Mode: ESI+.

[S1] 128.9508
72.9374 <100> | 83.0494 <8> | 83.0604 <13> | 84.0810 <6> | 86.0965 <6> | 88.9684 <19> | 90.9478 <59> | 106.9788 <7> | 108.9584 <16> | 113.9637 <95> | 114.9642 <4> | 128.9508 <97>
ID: Reads as inorganic or metal-containing ion. Retention time: 0.6 min.

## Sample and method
The study covers: Homo sapiens, Solanum lycopersicum
MS platform: Q Exactive
Method: C18 chromatography, positive mode, Q Exactive
Group: mixture percent fecal 1_fecal 2_tomato_serum: 0_0_0_100
Material: human serum (NIST SRM 1950)
Extract: 70/30 methanol/water, SPE
Data set: Gradient benchmark dataset for ordination methods (q-Orbitrap data only)
